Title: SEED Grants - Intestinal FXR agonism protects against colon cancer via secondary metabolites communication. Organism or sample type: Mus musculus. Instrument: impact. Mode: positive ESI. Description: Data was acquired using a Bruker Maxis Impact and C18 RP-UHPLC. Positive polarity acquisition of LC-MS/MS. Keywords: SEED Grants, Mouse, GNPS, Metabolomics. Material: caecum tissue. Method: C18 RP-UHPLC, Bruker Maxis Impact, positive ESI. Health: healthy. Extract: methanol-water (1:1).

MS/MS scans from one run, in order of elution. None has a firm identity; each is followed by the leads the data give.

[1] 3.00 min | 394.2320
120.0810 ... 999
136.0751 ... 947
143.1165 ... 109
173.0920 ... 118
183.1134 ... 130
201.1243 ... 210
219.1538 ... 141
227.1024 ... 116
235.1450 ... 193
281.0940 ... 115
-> Tentative composition C20H32N3O5+. This scan alone may not settle the call.
Peaks: m/z 227.1024 C10H15N2O4+; m/z 183.1134 C9H15N2O2+; m/z 173.0920 C7H13N2O3+; m/z 136.0751 C8H10NO+; m/z 120.0810 C8H10N+

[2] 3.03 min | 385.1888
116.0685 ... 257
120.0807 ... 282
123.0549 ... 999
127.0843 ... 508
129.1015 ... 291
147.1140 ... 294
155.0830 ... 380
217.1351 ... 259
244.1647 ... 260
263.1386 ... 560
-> Fragments with one fitting formula: 123.0549 C6H7N2O+, 120.0807 C8H10N+. Often a marker: 120.0807 (phenylalanine immonium); isomers are possible. Formula: undetermined. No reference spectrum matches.

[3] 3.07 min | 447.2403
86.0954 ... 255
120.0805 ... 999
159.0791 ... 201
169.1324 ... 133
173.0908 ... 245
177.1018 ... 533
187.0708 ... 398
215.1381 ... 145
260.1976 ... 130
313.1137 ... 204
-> Fragments with one fitting formula: 120.0805 C8H10N+. Often a marker: 120.0805 (phenylalanine immonium); isomers are possible. Formula: undetermined. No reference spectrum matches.

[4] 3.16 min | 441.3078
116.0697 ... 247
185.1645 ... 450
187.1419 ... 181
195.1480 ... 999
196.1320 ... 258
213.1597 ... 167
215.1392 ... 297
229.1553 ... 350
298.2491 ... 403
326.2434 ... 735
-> Tentative composition C22H41N4O5+.
Peaks: m/z 326.2434 C17H32N3O3+; m/z 298.2491 C16H32N3O2+; m/z 229.1553 C11H21N2O3+; m/z 215.1392 C10H19N2O3+; m/z 213.1597 C11H21N2O2+; m/z 195.1480 C11H19N2O+; m/z 185.1645 C10H21N2O+; m/z 116.0697 C5H10NO2+

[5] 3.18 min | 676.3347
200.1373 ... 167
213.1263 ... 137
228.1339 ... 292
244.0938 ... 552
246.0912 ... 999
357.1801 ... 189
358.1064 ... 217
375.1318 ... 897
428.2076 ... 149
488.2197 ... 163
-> Formula: undetermined. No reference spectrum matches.

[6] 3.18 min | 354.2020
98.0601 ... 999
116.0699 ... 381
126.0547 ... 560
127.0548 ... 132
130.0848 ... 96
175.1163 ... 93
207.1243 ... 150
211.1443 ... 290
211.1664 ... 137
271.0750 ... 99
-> Likely formula C17H27N3O5 ([M+H]+, ion C17H28N3O5+).
Peaks: m/z 211.1443 C11H19N2O2+; m/z 207.1243 C12H17NO2+•; m/z 127.0548 C10H7+; m/z 126.0547 C6H8NO2+; m/z 116.0699 C5H10NO2+; m/z 98.0601 C5H8NO+

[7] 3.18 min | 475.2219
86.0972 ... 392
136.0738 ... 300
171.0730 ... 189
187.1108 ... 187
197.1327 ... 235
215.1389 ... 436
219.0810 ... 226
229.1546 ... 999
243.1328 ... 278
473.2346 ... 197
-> Likely formula C20H34N4O7S ([M+H]+, ion C20H35N4O7S+). This scan alone may not settle the call.
Peaks: m/z 243.1328 C11H19N2O4+; m/z 229.1546 C11H21N2O3+; m/z 219.0810 C16H11O+; m/z 215.1389 C10H19N2O3+; m/z 197.1327 C15H17+; m/z 187.1108 C13H15O+; m/z 86.0972 C5H12N+
Candidates for C20H34N4O7S [M+H]+, with the chance of each: CCC(C)C(NC(=O)C1CCCN1C(=O)C(CCSC)NC(=O)C(N)CC(=O)O)C(=O)O (in silico) (0.10); CSCCC(NC(=O)C(N)CC(=O)O)C(=O)N1CCCC1C(=O)NC(CC(C)C)C(=O)O (in silico) (0.03); none of these (0.87)

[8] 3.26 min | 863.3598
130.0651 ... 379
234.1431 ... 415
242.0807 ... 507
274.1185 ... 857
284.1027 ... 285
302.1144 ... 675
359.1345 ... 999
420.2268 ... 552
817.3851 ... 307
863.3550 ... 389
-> Fragments with one fitting formula: 130.0651 C9H8N+. Often a marker: 130.0651 (indole methylene); isomers are possible. Formula: undetermined. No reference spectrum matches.

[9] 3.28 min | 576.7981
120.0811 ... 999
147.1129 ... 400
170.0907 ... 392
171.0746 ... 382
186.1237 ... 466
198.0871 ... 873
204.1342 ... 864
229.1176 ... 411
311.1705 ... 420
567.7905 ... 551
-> Fragments with one fitting formula: 147.1129 C6H15N2O2+, 120.0811 C8H10N+. Often a marker: 120.0811 (phenylalanine immonium); isomers are possible. Formula: undetermined. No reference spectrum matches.

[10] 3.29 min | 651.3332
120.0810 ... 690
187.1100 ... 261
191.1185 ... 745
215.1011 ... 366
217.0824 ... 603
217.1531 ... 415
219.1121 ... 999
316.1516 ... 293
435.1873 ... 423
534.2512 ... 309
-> Fragments with one fitting formula: 120.0810 C8H10N+. Often a marker: 120.0810 (phenylalanine immonium); isomers are possible. Formula: undetermined. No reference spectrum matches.

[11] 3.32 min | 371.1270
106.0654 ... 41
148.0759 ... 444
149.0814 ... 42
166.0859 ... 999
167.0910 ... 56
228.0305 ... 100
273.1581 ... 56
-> Tentative composition C16H23N2O6S+. This ion alone may not settle the call.
Peaks: m/z 166.0859 C9H12NO2+; m/z 148.0759 C9H10NO+; m/z 106.0654 C7H8N+

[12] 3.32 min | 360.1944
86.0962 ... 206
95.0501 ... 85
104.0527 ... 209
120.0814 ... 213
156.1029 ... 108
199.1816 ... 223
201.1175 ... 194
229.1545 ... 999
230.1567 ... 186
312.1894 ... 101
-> Fragments with one fitting formula: 86.0962 C5H12N+. Often a marker: 86.0962 (leucine or isoleucine immonium); isomers are possible. Formula: undetermined. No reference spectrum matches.

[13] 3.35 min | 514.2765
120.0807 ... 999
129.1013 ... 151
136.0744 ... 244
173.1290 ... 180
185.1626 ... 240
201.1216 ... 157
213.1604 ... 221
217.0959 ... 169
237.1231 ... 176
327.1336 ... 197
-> Fragments with one fitting formula: 120.0807 C8H10N+. Often a marker: 120.0807 (phenylalanine immonium); isomers are possible. Formula: undetermined. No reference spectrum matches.

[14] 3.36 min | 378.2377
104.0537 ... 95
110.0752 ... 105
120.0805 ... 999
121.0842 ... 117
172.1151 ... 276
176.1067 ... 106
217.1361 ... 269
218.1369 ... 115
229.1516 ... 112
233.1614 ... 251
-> Likely formula C20H31N3O4 ([M+H]+, ion C20H32N3O4+). This scan alone may not settle the call.
Peaks: m/z 176.1067 C11H14NO+; m/z 120.0805 C8H10N+
Candidates for C20H31N3O4 [M+H]+, with the chance of each: Phe-Val-Ile, CCC(C)C(NC(=O)C(NC(=O)C(N)Cc1ccccc1)C(C)C)C(=O)O (0.19); Phe-Ile-Val, CCC(C)C(NC(=O)C(N)Cc1ccccc1)C(=O)NC(C(=O)O)C(C)C (0.05); Phe-Val-Leu, CC(C)CC(NC(=O)C(NC(=O)C(N)Cc1ccccc1)C(C)C)C(=O)O (0.04); Val-Phe-Ile, CCC(C)C(NC(=O)C(Cc1ccccc1)NC(=O)C(N)C(C)C)C(=O)O (0.04); none of these (0.68)

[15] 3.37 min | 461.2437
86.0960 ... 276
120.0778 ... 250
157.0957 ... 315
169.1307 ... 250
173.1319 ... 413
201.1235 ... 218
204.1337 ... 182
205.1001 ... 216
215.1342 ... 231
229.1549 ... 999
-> Likely formula C20H36N4O6S ([M+H]+, ion C20H37N4O6S+). This scan alone may not settle the call.
Peaks: m/z 229.1549 C11H21N2O3+; m/z 204.1337 C8H18N3O3+; m/z 201.1235 C9H17N2O3+; m/z 173.1319 C13H17+; m/z 86.0960 C5H12N+
Candidates for C20H36N4O6S [M+H]+, with the chance of each: CCC(C)C(NC(=O)C1CCCN1C(=O)C(CCSC)NC(=O)C(N)C(C)O)C(=O)O (in silico) (0.10); CSCCC(NC(=O)C(N)C(C)O)C(=O)N1CCCC1C(=O)NC(CC(C)C)C(=O)O (in silico) (0.05); none of these (0.85)

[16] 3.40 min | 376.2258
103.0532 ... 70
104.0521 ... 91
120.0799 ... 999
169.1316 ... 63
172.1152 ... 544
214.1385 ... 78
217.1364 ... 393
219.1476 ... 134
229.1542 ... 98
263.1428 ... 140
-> Likely formula C17H33N3O4S ([M+H]+, ion C17H34N3O4S+). This scan alone may not settle the call.
Peaks: m/z 263.1428 C11H23N2O3S+; m/z 229.1542 C11H21N2O3+; m/z 217.1364 C10H21N2OS+; m/z 172.1152 C9H18NS+; m/z 120.0799 C8H10N+; m/z 104.0521 C4H10NS+; m/z 103.0532 C8H7+
Candidates for C17H33N3O4S [M+H]+, with the chance of each: Met-Leu-Leu, CSCCC(N)C(=O)NC(CC(C)C)C(=O)NC(CC(C)C)C(=O)O (0.11); Met-Ile-Ile, CCC(C)C(NC(=O)C(NC(=O)C(N)CCSC)C(C)CC)C(=O)O (0.09); Met-Ile-Leu, CCC(C)C(NC(=O)C(N)CCSC)C(=O)NC(CC(C)C)C(=O)O (0.07); Leu-Met-Leu, CSCCC(NC(=O)C(N)CC(C)C)C(=O)NC(CC(C)C)C(=O)O (0.04); Met-Leu-Ile, CCC(C)C(NC(=O)C(CC(C)C)NC(=O)C(N)CCSC)C(=O)O (0.03); none of these (0.66)

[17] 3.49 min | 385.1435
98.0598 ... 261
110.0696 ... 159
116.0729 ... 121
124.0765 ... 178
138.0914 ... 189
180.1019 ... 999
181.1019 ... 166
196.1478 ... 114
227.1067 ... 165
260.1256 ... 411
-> Fragments with one fitting formula: 138.0914 C8H12NO+, 98.0598 C5H8NO+. Formula: undetermined. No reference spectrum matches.

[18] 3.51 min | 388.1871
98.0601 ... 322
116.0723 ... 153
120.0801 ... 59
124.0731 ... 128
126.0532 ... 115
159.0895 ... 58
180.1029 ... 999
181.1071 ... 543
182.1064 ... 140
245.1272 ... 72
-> Fragments with one fitting formula: 120.0801 C8H10N+, 98.0601 C5H8NO+. Formula: undetermined. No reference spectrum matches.

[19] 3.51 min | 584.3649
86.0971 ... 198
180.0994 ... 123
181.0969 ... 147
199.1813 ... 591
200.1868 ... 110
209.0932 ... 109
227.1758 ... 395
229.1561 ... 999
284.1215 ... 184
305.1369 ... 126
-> Tentative composition C28H50N5O8+.
Peaks: m/z 305.1369 C15H19N3O4+•; m/z 229.1561 C14H19N3+•; m/z 227.1758 C12H23N2O2+; m/z 181.0969 C9H13N2O2+; m/z 86.0971 C5H12N+
Candidates for C28H49N5O8 [M+H]+, with the chance of each: CCC(C)C(NC(=O)C1CCCN1C(=O)C(NC(=O)C(CC(C)C)NC(=O)C(N)CCC(=O)O)C(C)CC)C(=O)O (in silico) (0.06); CCC(CC)NC(=O)NC(C(=O)N1CCCCC1C(=O)NC(CC(=O)O)C(=O)NC(CC(C)C)C(=O)O)C(C)(C)C (0.04); CCC(C)C(NC(=O)C1CCCN1C(=O)C(CC(C)C)NC(=O)C(CC(C)C)NC(=O)CCC(N)C(=O)O)C(=O)O (in silico) (0.03); CCC(C)C(NC(=O)C(CCC(=O)O)NC(=O)C(CC(C)C)NC(=O)C(N)CC(C)C)C(=O)N1CCCC1C(=O)O (in silico) (0.03); none of these (0.84)

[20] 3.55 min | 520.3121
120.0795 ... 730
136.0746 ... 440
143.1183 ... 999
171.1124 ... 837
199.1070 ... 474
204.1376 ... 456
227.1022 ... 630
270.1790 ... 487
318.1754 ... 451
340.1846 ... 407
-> Tentative composition C26H42N5O6+. The call may need more than this one scan.
Peaks: m/z 227.1022 C10H15N2O4+; m/z 204.1376 C13H18NO+; m/z 199.1070 C9H15N2O3+; m/z 171.1124 C8H15N2O2+; m/z 143.1183 C7H15N2O+; m/z 136.0746 C8H10NO+
Candidates for C26H41N5O6 [M+H]+, with the chance of each: CCC(C)C(NC(=O)C1CCCN1C(=O)C(Cc1ccc(O)cc1)NC(=O)C(N)CCCCN)C(=O)O (in silico) (0.06); CC(C)CC(NC(=O)C1CCCN1C(=O)C(Cc1ccc(O)cc1)NC(=O)C(N)CCCCN)C(=O)O (in silico) (0.05); none of these (0.89)

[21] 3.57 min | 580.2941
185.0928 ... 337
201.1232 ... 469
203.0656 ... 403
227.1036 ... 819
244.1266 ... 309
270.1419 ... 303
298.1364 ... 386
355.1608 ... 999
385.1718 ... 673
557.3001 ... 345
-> Formula: undetermined. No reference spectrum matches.

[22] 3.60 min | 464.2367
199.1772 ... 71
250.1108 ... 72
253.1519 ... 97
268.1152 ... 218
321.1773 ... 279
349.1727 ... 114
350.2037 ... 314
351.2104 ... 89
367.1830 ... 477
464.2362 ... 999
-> Tentative composition C21H35N3NaO7+.
Peaks: m/z 464.2362 precursor; m/z 367.1830 C16H28N2NaO6+ loss of C5H7NO; m/z 350.2037 C16H29N3NaO4+; m/z 349.1727 C16H26N2NaO5+; m/z 321.1773 C15H26N2NaO4+; m/z 268.1152 C11H19NNaO5+; m/z 253.1519 C11H22N2NaO3+

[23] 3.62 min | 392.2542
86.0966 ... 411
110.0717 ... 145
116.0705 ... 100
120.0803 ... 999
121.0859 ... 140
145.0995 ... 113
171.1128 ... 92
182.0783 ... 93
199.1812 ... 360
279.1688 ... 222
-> Likely formula C21H33N3O4 ([M+H]+, ion C21H34N3O4+).
Peaks: m/z 199.1812 C11H23N2O+; m/z 171.1128 C8H15N2O2+; m/z 120.0803 C8H10N+; m/z 116.0705 C5H10NO2+; m/z 110.0717 C5H8N3+; m/z 86.0966 C5H12N+
Candidates for C21H33N3O4 [M+H]+, with the chance of each: Leu-Leu-Phe, CC(C)CC(N)C(=O)NC(CC(C)C)C(=O)NC(Cc1ccccc1)C(=O)O (0.16); Ile-Leu-Phe, CCC(C)C(N)C(=O)NC(CC(C)C)C(=O)NC(Cc1ccccc1)C(=O)O (0.10); Leu-Phe-Leu, CC(C)CC(N)C(=O)NC(Cc1ccccc1)C(=O)NC(CC(C)C)C(=O)O (0.09); Ile-Phe-Leu, CCC(C)C(N)C(=O)NC(Cc1ccccc1)C(=O)NC(CC(C)C)C(=O)O (0.06); Ile-Phe-Ile, CCC(C)C(N)C(=O)NC(Cc1ccccc1)C(=O)NC(C(=O)O)C(C)CC (0.04); none of these (0.55)

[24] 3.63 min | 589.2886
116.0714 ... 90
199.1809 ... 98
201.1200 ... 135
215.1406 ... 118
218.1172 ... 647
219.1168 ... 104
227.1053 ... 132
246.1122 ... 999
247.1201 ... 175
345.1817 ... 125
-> Formula: undetermined. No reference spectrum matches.

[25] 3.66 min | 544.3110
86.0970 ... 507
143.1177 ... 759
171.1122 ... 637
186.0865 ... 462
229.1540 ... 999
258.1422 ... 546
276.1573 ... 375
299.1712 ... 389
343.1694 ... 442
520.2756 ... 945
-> Fragments with one fitting formula: 171.1122 C8H15N2O2+, 143.1177 C7H15N2O+. Formula: undetermined. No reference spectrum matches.

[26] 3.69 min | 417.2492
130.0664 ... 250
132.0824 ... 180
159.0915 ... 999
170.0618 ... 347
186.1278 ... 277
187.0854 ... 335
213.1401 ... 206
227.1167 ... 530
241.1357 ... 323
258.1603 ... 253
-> [M+H]+ of C22H32N4O4; a weak lead is CC(C)CC(NC(=O)C(NC(=O)C(N)Cc1c[nH]c2ccccc12)C(C)C)C(=O)O or something close to it. This scan alone may not settle the call.
Peaks: m/z 258.1603 C15H20N3O+; m/z 227.1167 C14H15N2O+; m/z 187.0854 C11H11N2O+; m/z 186.1278 C13H16N+; m/z 159.0915 C10H11N2+
Candidates for C22H32N4O4 [M+H]+, with the chance of each: CC(C)CC(NC(=O)C(NC(=O)C(N)Cc1c[nH]c2ccccc12)C(C)C)C(=O)O (0.19); CCC(C)C(NC(=O)C(NC(=O)C(N)Cc1c[nH]c2ccccc12)C(C)C)C(=O)O (0.05); none of these (0.76)

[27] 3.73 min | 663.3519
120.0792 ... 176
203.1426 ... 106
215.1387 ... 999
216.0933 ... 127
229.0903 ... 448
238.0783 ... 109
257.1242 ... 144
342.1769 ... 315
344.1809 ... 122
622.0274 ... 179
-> Formula: undetermined. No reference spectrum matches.

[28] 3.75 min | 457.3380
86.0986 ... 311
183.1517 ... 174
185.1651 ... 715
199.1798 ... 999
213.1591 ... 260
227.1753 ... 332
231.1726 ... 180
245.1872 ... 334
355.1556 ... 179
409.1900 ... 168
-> Tentative composition C23H45N4O5+.
Peaks: m/z 231.1726 C14H21N3+•; m/z 227.1753 C12H23N2O2+; m/z 213.1591 C11H21N2O2+; m/z 199.1798 C11H23N2O+; m/z 185.1651 C10H21N2O+
Candidates for C23H44N4O5 [M+H]+, with the chance of each: CC(C)CC(N)C(=O)NC(CC(C)C)C(=O)NC(CC(C)C)C(=O)NC(C(=O)O)C(C)C (0.06); CCCC(N)C(=O)NC(C(=O)NC(C(=O)NC(CC(C)C)C(=O)O)C(C)CC)C(C)CC (in silico) (0.04); none of these (0.90)

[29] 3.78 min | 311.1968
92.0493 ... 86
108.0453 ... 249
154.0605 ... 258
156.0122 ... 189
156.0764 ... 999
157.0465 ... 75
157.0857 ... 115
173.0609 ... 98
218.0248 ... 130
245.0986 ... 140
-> Fragments with one fitting formula: 157.0857 C8H13O3+, 92.0493 C6H6N+. Formula: undetermined. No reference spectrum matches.

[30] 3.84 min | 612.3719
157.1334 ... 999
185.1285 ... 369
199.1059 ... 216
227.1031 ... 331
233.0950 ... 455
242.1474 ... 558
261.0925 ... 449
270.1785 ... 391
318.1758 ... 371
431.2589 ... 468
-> Fragments with one fitting formula: 157.1334 C8H17N2O+. Formula: undetermined. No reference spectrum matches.
